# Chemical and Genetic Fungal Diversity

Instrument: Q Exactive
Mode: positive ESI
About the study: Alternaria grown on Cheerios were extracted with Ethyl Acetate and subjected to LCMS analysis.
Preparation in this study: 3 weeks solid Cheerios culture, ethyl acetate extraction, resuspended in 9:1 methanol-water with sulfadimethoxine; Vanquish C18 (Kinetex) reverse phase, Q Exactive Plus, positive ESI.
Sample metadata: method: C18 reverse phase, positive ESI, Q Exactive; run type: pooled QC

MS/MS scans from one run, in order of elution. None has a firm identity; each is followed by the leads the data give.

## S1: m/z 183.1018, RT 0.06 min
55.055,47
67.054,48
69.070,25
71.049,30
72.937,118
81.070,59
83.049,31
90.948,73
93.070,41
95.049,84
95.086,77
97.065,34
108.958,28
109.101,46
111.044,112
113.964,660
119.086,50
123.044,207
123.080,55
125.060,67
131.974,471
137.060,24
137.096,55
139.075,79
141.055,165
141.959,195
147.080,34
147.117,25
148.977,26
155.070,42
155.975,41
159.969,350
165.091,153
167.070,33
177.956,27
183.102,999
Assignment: C10H15O3+; most likely C10H14O3 as [M+H]+. No structure assigned. Much of the strong signal is not assigned to this ion.

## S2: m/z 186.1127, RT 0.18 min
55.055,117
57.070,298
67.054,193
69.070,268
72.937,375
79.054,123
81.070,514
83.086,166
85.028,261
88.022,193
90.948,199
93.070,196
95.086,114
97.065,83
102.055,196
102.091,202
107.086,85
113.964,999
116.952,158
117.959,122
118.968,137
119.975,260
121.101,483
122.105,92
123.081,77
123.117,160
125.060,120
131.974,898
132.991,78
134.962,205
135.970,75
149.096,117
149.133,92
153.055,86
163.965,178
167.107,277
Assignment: Composition C9H16NO3+; not identified further. This scan alone may not settle the call. Much of the strong signal is not assigned to this ion.

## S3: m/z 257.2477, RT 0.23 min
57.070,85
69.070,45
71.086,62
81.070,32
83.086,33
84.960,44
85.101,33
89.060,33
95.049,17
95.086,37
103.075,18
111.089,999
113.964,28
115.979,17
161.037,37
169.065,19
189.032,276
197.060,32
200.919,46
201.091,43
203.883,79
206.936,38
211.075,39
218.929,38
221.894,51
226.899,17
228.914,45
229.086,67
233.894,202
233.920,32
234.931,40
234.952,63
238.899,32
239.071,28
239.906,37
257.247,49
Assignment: C16H33O2+; most likely C16H32O2 as [M+H]+. No structure assigned. Much of the strong signal is not assigned to this ion.

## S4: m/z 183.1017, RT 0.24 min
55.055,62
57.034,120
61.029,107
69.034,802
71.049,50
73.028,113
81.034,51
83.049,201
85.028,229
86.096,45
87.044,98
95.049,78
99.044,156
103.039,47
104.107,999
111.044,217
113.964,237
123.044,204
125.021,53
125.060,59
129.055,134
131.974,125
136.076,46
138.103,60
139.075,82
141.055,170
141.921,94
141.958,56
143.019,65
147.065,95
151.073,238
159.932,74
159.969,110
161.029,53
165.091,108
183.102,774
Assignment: Composition C10H15O3+; not identified further.
Peak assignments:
55.055: C4H7+
57.034: C3H5O+
61.029: C2H5O2+
69.034: C4H5O+
71.049: C4H7O+
73.028: C3H5O2+
81.034: C5H5O+
83.049: C5H7O+
85.028: C4H5O2+ (C6H10O lost)
87.044: C4H7O2+ (C6H8O lost)
95.049: C6H7O+ (C4H8O2 lost)
99.044: C5H7O2+ (C5H8O lost)
103.039: C4H7O3+ (C6H8 lost)
111.044: C6H7O2+ (C4H8O lost)
123.044: C7H7O2+ (C3H8O lost)
125.060: C7H9O2+ (C3H6O lost)
129.055: C6H9O3+ (C4H6 lost)
139.075: C8H11O2+ (C2H4O lost)
141.055: C7H9O3+ (C3H6 lost)
165.091: C10H13O2+ (H2O lost)
183.102: C10H15O3+ precursor

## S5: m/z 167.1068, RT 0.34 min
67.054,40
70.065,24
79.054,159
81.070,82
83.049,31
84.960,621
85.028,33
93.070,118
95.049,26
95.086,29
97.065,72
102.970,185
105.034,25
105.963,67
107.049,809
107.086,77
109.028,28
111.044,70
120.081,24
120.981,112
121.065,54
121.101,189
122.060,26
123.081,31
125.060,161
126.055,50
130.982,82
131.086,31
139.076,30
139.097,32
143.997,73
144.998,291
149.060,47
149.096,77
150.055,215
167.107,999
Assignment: C10H15O2+; most likely C10H14O2 as [M+H]+. No structure assigned.
Peak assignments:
67.054: C5H7+
79.054: C6H7+ (C4H8O2 lost)
81.070: C6H9+ (C4H6O2 lost)
85.028: C4H5O2+ (C6H10 lost)
93.070: C7H9+ (C3H6O2 lost)
97.065: C6H9O+ (C4H6O lost)
107.049: C7H7O+ (C3H8O lost)
107.086: C8H11+ (C2H4O2 lost)
111.044: C6H7O2+ (C4H8 lost)
121.065: C8H9O+ (C2H6O lost)
121.101: C9H13+ (CH2O2 lost)
125.060: C7H9O2+ (C3H6 lost)
149.096: C10H13O+ (H2O lost)
167.107: C10H15O2+ precursor

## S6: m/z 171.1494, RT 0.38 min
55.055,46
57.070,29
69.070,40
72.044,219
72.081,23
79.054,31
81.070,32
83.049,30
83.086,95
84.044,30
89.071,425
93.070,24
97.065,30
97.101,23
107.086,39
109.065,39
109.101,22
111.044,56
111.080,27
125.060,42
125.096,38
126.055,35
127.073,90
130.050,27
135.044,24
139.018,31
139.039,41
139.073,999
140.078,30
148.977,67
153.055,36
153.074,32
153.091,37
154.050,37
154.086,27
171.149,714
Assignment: Composition C9H19N2O+; not identified further. This scan alone may not settle the call.

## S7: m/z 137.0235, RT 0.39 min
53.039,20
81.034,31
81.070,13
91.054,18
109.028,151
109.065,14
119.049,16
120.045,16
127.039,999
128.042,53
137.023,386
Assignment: Composition C7H5O3+; not identified further. Much of the strong signal is not assigned to this ion.

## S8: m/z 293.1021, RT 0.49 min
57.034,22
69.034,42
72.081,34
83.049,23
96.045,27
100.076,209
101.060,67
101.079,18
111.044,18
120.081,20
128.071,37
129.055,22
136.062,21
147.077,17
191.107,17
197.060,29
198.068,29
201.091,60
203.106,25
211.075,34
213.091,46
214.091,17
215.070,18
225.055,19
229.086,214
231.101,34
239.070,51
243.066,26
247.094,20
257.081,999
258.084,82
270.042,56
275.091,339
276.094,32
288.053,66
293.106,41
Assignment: Likely Altenuene, COc1cc(O)c2c(c1)C1=CC(O)C(O)CC1(C)OC2=O (C15H16O6, [M+H]+).
Structure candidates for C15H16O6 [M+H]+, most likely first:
Altenuene, COc1cc(O)c2c(c1)C1=CC(O)C(O)CC1(C)OC2=O: 90%
not listed: 10%
Peak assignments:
69.034: C4H5O+
101.060: C5H9O2+
201.091: C13H13O2+ (C2H4O4 lost)
213.091: C14H13O2+ (CH4O4 lost)
229.086: C14H13O3+ (CH2O2 + H2O lost)
239.070: C15H11O3+ (3 H2O lost)
257.081: C15H13O4+ (2 H2O lost)
275.091: C15H15O5+ (H2O lost)
293.106: C15H17O6+ precursor
